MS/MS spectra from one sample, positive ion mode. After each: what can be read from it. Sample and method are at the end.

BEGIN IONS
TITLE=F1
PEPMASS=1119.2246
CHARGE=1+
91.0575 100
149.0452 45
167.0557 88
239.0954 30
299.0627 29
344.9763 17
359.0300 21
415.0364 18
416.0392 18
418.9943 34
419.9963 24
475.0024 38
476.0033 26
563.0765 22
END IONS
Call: Likely siloxane background ion. It comes off at 12.4 min.

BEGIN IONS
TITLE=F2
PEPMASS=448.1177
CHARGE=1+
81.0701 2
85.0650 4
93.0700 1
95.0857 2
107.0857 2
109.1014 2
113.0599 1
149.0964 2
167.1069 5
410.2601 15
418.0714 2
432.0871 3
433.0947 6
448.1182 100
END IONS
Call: By mass alone: 167.1069 C10H15O2+, 149.0964 C10H13O+, 113.0599 C6H9O2+, 109.1014 C8H13+, 107.0857 C8H11+, 95.0857 C7H11+, 93.0700 C7H9+, 85.0650 C5H9O+, 81.0701 C6H9+. No confident formula. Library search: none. It comes off at 9.8 min.

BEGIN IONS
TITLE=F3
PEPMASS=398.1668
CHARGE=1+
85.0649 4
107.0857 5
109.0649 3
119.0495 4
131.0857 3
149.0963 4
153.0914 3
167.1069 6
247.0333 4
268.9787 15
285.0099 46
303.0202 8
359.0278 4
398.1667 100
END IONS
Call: Likely siloxane background ion. It comes off at 8.5 min.

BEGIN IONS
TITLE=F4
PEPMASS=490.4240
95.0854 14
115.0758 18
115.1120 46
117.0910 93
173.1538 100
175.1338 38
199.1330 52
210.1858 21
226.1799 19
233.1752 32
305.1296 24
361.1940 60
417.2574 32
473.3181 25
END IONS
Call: By mass alone: 173.1538 C10H21O2+, 117.0910 C6H13O2+, 115.1120 C7H15O+, 115.0758 C6H11O2+, 95.0854 C7H11+. No confident formula. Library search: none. It comes off at 12.0 min.

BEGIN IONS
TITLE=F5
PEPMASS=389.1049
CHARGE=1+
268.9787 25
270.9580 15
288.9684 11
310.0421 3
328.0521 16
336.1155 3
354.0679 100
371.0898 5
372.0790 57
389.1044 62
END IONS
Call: Best ion formula, uncertain: C14H22NaO11+. This ion alone may not settle the call. It comes off at 4.0 min.

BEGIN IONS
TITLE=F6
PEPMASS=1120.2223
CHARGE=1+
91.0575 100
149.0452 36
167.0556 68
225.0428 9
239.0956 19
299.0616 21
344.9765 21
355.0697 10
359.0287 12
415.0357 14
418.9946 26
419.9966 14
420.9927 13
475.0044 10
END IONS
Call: Likely siloxane background ion. It comes off at 12.2 min.

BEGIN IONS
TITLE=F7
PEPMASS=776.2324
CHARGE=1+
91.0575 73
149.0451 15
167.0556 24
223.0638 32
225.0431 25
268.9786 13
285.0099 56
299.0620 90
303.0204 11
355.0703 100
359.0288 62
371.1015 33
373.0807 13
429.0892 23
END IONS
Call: By mass alone: 149.0451 C5H9O5+. No confident formula. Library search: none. It comes off at 10.8 min.

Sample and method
Source given for the study: environmental samples
Instrument: Q Exactive
Preparation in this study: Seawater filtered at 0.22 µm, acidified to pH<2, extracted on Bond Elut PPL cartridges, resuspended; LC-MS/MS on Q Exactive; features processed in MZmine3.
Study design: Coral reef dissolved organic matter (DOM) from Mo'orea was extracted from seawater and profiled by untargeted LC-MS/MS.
Material: seawater DOM (PPL extract)
Method: Q Exactive LC-MS/MS, PPL extract
Setting: coral reef, Mo'orea
Title: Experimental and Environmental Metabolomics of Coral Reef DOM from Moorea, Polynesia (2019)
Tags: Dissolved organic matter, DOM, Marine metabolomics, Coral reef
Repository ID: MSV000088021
